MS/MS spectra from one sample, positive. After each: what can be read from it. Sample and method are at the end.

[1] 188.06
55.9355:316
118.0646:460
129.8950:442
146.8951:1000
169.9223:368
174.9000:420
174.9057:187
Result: Reads as inorganic or metal-containing ion. Observed at 187 s.

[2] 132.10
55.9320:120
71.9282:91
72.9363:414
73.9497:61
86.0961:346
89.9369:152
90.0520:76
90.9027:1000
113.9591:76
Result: Small ions: 86.0961 C5H12N+. No formula scored well. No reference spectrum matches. The spectrum may be mixed. Observed at 188 s.

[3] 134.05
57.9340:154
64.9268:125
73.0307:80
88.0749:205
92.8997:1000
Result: Reads as inorganic or metal-containing ion. A better scan would help confirm this. Observed at 187 s.

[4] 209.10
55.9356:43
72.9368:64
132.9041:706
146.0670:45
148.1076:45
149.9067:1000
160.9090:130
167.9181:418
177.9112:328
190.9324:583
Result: Reads as inorganic or metal-containing ion. Observed at 186 s.

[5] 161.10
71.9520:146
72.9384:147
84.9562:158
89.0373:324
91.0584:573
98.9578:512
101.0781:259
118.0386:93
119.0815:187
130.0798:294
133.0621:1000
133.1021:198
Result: Reads as inorganic or metal-containing ion. A better scan would help confirm this. Observed at 188 s.

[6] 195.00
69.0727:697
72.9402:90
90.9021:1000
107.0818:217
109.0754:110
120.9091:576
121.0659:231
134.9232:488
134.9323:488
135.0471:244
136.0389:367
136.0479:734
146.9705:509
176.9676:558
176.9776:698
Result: Reads as inorganic or metal-containing ion. Observed at 189 s.

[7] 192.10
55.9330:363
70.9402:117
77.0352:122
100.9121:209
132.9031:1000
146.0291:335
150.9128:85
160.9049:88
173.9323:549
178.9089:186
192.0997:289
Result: Reads as inorganic or metal-containing ion. A better scan would help confirm this. The spectrum may be mixed. Observed at 187 s.

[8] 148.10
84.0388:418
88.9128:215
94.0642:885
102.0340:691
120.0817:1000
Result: Reads as inorganic or metal-containing ion. A better scan would help confirm this. Observed at 187 s.

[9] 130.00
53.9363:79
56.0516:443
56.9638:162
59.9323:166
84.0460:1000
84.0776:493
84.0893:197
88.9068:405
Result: Reads as inorganic or metal-containing ion. A better scan would help confirm this. Observed at 188 s.

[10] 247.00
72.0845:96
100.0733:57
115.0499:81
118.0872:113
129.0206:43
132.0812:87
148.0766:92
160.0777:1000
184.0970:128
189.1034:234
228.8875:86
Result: Reads as inorganic or metal-containing ion. A better scan would help confirm this. Observed at 186 s.

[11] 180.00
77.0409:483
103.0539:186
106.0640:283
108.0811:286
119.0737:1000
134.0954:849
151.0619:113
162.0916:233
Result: Reads as inorganic or metal-containing ion. A better scan would help confirm this. Observed at 188 s.

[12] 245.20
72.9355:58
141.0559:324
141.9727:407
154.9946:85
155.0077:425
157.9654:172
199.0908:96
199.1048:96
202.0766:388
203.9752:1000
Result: Reads as inorganic or metal-containing ion. A better scan would help confirm this. Observed at 186 s.

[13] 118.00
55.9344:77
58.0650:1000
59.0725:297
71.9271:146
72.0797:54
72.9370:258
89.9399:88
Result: Reads as inorganic or metal-containing ion. A better scan would help confirm this. Observed at 188 s.

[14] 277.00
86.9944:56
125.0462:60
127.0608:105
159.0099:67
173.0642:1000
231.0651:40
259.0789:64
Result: Reads as inorganic or metal-containing ion. A better scan would help confirm this. Observed at 188 s.

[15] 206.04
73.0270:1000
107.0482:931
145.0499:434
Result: Reads as siloxane background ion. A better scan would help confirm this. Observed at 187 s.

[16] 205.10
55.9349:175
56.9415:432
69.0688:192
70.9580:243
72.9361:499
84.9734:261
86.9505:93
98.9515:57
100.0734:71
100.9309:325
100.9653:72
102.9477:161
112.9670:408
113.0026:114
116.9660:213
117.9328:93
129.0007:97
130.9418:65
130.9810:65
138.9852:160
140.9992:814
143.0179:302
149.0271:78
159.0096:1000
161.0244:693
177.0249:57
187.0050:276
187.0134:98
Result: Reads as inorganic or metal-containing ion. A better scan would help confirm this. Observed at 188 s.

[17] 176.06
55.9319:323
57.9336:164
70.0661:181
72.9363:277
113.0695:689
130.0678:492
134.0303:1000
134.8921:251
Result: Reads as inorganic or metal-containing ion. A better scan would help confirm this. Observed at 187 s.

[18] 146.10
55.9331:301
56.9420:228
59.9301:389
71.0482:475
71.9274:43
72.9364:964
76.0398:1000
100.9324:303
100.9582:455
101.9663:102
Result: Reads as inorganic or metal-containing ion. A better scan would help confirm this. Observed at 188 s.

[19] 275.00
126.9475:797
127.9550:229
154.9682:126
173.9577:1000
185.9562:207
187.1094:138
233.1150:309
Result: Reads as inorganic or metal-containing ion. A better scan would help confirm this. Observed at 186 s.

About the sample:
Species: Mus musculus
MS platform: ABI Sciex 5600 TripleTOF
Study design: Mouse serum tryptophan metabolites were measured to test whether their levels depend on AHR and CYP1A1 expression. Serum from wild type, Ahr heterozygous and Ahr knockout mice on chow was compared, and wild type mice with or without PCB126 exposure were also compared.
This injection: material: serum; genotype: Ahr heterozygous (Ahr+/-); treatment: none (chow diet); chromatography: Reversed phase; ACQUITY UPLC BEH C18 (100 x 2.1mm,1.7um)
Study: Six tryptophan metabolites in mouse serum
